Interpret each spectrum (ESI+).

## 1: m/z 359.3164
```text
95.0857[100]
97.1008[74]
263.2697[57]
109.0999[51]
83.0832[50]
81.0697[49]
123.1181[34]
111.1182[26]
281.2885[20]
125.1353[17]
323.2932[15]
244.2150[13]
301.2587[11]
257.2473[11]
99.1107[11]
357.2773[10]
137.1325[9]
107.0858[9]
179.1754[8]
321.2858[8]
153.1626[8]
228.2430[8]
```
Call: Best ion formula, uncertain: C21H43O4+. This ion alone may not settle the call. It comes off at 367 s.
Assigned peaks: 81.0697: C6H9+ | 95.0857: C7H11+ | 97.1008: C7H13+ | 107.0858: C8H11+ | 109.0999: C8H13+ | 137.1325: C10H17+ | 153.1626: C11H21+ | 257.2473: C16H33O2+ | 323.2932: C21H39O2+ loss of 2 H2O

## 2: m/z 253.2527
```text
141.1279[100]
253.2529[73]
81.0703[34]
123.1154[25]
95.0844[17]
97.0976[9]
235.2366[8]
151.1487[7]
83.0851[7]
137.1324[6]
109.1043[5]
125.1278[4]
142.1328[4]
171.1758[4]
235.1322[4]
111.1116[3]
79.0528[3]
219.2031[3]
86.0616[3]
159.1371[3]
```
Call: Likely formula C17H32O ([M+H]+, ion C17H33O+). A better scan would help confirm this. It comes off at 305 s.
Assigned peaks: 81.0703: C6H9+ | 83.0851: C6H11+ | 95.0844: C7H11+ | 123.1154: C9H15+ | 137.1324: C10H17+ | 141.1279: C9H17O+ | 253.2529: C17H33O+ precursor

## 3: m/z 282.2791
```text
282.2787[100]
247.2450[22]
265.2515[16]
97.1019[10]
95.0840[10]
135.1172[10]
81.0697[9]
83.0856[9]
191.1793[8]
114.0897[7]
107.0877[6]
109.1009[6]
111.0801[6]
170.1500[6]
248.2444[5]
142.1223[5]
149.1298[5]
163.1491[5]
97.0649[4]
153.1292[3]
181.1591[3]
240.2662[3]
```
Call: The ion is C18H36NO+. It comes off at 350 s.

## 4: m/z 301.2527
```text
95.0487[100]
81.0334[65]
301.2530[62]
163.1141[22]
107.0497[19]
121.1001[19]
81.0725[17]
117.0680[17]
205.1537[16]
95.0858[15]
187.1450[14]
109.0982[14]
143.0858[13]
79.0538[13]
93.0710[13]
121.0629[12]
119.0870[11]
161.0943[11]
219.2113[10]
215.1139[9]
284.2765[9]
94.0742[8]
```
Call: Best ion formula, uncertain: C21H33O+. A better scan would help confirm this. It comes off at 328 s.
Assigned peaks: 79.0538: C6H7+ | 81.0334: C5H5O+ | 95.0487: C6H7O+ | 95.0858: C7H11+ | 107.0497: C7H7O+ | 121.1001: C9H13+ | 143.0858: C11H11+ | 301.2530: C21H33O+ precursor

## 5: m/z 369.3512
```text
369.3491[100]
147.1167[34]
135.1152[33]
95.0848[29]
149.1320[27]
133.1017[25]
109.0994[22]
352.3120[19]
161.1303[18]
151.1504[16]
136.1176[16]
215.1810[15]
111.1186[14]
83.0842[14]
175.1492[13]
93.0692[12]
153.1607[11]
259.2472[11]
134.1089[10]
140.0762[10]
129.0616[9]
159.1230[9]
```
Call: Tentatively Cholesterol, CC(C)CCCC(C)C1CCC2C3CC=C4CC(O)CCC4(C)C3CCC12C or a related isomer (C27H46O, [M+H-H2O]+). It comes off at 314 s.

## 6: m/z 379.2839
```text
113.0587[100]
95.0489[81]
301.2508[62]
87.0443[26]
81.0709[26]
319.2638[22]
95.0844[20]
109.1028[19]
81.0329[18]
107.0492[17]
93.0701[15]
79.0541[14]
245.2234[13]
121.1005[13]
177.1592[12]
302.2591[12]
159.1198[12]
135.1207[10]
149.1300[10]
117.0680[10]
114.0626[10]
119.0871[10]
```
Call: Likely formula C23H38O4 ([M+H]+, ion C23H39O4+). It comes off at 333 s.
Assigned peaks: 79.0541: C6H7+ | 81.0329: C5H5O+ | 87.0443: C4H7O2+ | 93.0701: C7H9+ | 95.0489: C6H7O+ | 95.0844: C7H11+ | 107.0492: C7H7O+ | 113.0587: C6H9O2+ | 121.1005: C9H13+ | 301.2508: C21H33O+ loss of C2H6O3 | 302.2591: C21H34O+• | 319.2638: C21H35O2+ loss of C2H4O2
Candidates for C23H38O4 [M+H]+, with the chance of each: Persenone A, CCCCCC=CCC=CCCCCCC=CC(=O)CC(O)COC(C)=O 51% | other 49%

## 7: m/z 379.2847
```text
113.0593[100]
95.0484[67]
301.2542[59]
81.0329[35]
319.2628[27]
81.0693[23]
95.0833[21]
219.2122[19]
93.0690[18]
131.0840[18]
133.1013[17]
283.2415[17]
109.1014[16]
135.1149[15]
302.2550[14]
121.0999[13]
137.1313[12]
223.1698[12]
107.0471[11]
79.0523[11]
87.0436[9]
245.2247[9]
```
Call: Tentatively Persenone A, CCCCCC=CCC=CCCCCCC=CC(=O)CC(O)COC(C)=O or a related isomer (C23H38O4, [M+H]+). It comes off at 332 s.
Assigned peaks: 81.0329: C5H5O+ | 81.0693: C6H9+ | 87.0436: C4H7O2+ | 93.0690: C7H9+ | 95.0484: C6H7O+ | 109.1014: C8H13+ | 113.0593: C6H9O2+ | 121.0999: C9H13+ | 133.1013: C10H13+ | 137.1313: C10H17+ | 223.1698: C14H23O2+ | 245.2247: C18H29+ | 283.2415: C21H31+ loss of C2H8O4 | 319.2628: C21H35O2+ loss of C2H4O2
Candidates for C23H38O4 [M+H]+, with the chance of each: Persenone A, CCCCCC=CCC=CCCCCCC=CC(=O)CC(O)COC(C)=O 50% | other 50%

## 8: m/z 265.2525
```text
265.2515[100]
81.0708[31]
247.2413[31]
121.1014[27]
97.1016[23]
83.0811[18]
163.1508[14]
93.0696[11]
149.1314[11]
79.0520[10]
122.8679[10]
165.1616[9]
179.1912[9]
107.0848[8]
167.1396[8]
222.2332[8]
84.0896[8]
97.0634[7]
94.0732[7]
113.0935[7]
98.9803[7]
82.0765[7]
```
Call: The ion is C18H33O+. Possibly formed in the source. It comes off at 296 s.

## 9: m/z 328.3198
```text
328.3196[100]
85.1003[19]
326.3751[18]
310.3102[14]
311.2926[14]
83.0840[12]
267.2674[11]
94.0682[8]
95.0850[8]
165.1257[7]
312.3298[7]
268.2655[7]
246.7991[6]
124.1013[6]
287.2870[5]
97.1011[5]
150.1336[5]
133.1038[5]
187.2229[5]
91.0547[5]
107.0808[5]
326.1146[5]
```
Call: Likely formula C20H41NO2 ([M+H]+, ion C20H42NO2+). It comes off at 360 s.

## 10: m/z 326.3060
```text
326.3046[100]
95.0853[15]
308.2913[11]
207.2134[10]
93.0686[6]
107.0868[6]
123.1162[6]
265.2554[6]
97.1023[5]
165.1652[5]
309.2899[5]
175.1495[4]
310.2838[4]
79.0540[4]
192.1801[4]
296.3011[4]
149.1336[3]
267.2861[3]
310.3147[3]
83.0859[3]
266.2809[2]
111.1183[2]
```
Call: The ion is C20H40NO2+. It comes off at 321 s.

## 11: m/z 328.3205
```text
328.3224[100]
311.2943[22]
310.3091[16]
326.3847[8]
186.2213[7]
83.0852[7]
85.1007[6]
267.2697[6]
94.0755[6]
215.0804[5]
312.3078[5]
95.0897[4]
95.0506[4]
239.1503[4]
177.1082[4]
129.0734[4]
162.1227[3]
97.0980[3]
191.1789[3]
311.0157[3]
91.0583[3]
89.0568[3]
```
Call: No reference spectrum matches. No formula scored well. Precursor loses NH3 to 311.2943, H2O to 310.3091. Fragments with one fitting formula: 85.1007 C6H13+, 83.0852 C6H11+. It comes off at 359 s.

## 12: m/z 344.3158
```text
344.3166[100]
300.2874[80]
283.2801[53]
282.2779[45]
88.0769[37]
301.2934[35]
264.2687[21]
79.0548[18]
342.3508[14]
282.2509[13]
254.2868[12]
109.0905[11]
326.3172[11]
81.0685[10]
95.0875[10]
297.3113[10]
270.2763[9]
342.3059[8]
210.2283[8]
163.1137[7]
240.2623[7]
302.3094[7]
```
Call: The ion is C20H42NO3+. It comes off at 311 s.

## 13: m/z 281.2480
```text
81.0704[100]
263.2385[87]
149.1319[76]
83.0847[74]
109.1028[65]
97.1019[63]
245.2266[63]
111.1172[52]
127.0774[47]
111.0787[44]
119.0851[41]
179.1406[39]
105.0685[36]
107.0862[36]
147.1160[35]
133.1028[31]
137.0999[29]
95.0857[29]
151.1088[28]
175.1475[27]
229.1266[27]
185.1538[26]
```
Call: The ion is C18H33O2+. It comes off at 361 s.

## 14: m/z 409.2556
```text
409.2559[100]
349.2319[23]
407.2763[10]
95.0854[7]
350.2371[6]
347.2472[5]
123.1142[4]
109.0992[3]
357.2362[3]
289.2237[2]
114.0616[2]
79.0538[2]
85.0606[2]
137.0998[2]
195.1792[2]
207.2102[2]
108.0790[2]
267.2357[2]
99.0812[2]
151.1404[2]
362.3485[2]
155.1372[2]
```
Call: Likely formula C21H38O6 ([M+Na]+, ion C21H38NaO6+). It comes off at 308 s.
Assigned peaks: 79.0538: C6H7+ | 95.0854: C7H11+ | 207.2102: C15H27+ | 349.2319: C19H34NaO4+ loss of C2H4O2 | 409.2559: C21H38NaO6+ precursor

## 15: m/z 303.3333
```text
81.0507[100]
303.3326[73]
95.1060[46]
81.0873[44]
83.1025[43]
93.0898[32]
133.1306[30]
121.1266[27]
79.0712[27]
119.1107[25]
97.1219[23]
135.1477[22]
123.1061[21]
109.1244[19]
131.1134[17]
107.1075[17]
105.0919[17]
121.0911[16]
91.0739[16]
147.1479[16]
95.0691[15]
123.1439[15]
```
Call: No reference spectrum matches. No formula scored well. It comes off at 345 s.

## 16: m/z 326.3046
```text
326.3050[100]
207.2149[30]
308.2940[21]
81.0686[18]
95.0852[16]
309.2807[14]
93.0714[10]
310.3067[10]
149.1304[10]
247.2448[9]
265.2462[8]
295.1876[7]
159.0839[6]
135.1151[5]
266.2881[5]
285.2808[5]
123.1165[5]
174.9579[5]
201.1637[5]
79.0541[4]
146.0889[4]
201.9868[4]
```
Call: Likely formula C20H39NO2 ([M+H]+, ion C20H40NO2+). It comes off at 322 s.

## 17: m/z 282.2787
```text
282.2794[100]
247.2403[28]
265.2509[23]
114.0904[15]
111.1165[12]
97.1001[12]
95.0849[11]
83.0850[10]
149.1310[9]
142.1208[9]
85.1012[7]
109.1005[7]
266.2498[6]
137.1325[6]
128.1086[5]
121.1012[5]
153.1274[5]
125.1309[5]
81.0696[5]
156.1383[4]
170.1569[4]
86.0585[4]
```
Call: Tentatively the lipid FA 18:1 amide (C18H35NO, [M+H]+). It comes off at 351 s.
Assigned peaks: 81.0696: C6H9+ | 83.0850: C6H11+ | 85.1012: C6H13+ | 95.0849: C7H11+ | 97.1001: C7H13+ | 109.1005: C8H13+ | 111.1165: C8H15+ | 114.0904: C6H12NO+ | 121.1012: C9H13+ | 137.1325: C10H17+ | 153.1274: C10H17O+ | 156.1383: C9H18NO+ | 247.2403: C18H31+ loss of H2O + NH3 | 265.2509: C18H33O+ loss of NH3 | 282.2794: C18H36NO+ precursor

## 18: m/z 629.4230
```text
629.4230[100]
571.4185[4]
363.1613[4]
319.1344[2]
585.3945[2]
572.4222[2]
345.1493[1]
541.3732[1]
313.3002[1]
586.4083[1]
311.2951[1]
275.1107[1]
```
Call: Tentatively CCCCCCCCCCCCCCCCCC(=O)OCCOCCOCCOCCOCCOCCOCC(=O)O or a related isomer (C32H62O10, [M+Na]+). It comes off at 378 s.
Assigned peaks: 311.2951: C20H39O2+ | 319.1344: C12H24NaO8+ | 363.1613: C14H28NaO9+ | 541.3732: C30H53O8+ loss of C2H9NaO2 | 629.4230: C32H62NaO10+ precursor
Candidates for C32H62O10 [M+Na]+, with the chance of each: CCCCCCCCCCCCCCCCCC(=O)OCCOCCOCCOCCOCCOCCOCC(=O)O 63% | polysorbate 60, CCCCCCCCCCCCCCCCCC(=O)OCCOCC(OCCO)C1OCC(OCCO)C1OCCO 5% | other 32%

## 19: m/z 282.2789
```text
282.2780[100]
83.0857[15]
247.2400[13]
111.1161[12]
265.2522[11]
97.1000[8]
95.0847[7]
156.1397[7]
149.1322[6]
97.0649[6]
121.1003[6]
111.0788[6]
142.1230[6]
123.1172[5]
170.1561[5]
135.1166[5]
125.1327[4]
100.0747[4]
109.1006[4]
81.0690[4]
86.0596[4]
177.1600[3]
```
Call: Tentatively the lipid FA 18:1 amide (C18H35NO, [M+H]+). It comes off at 350 s.
Assigned peaks: 81.0690: C6H9+ | 83.0857: C6H11+ | 86.0596: C4H8NO+ | 95.0847: C7H11+ | 97.0649: C6H9O+ | 97.1000: C7H13+ | 100.0747: C5H10NO+ | 109.1006: C8H13+ | 111.1161: C8H15+ | 121.1003: C9H13+ | 123.1172: C9H15+ | 125.1327: C9H17+ | 135.1166: C10H15+ | 142.1230: C8H16NO+ | 149.1322: C11H17+ | 247.2400: C18H31+ loss of H2O + NH3 | 265.2522: C18H33O+ loss of NH3 | 282.2780: C18H36NO+ precursor

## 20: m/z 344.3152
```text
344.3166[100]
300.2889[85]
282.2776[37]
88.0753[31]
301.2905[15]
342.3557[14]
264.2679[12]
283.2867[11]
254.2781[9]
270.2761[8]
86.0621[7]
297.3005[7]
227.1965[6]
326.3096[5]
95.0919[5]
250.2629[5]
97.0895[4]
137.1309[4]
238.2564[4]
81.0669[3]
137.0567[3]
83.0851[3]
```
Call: The ion is C20H42NO3+. A better scan would help confirm this. It comes off at 310 s.
Assigned peaks: 88.0753: C4H10NO+ | 264.2679: C18H34N+ loss of C2H8O3 | 282.2776: C18H36NO+ loss of C2H6O2 | 300.2889: C18H38NO2+ loss of C2H4O | 344.3166: C20H42NO3+ precursor

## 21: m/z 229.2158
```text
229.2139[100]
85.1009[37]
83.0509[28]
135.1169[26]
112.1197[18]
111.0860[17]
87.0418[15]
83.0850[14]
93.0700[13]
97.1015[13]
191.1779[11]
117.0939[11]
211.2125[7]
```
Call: The ion is C14H29O2+. It comes off at 339 s.

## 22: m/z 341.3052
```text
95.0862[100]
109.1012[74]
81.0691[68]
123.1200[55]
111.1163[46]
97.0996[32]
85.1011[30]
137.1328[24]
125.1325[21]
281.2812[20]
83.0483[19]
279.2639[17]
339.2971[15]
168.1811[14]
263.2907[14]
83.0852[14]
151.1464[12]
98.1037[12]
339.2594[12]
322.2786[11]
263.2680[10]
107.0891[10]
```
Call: Likely formula C21H40O3 ([M+H]+, ion C21H41O3+). A better scan would help confirm this. It comes off at 366 s.
Assigned peaks: 81.0691: C6H9+ | 83.0483: C5H7O+ | 83.0852: C6H11+ | 85.1011: C6H13+ | 95.0862: C7H11+ | 109.1012: C8H13+ | 111.1163: C8H15+ | 125.1325: C9H17+ | 137.1328: C10H17+

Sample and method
Source: Homo sapiens
Mass spectrometer: maXis
Material: feces (swab extract)
Extract: 90% ethanol
Study: AMG 500 09202016
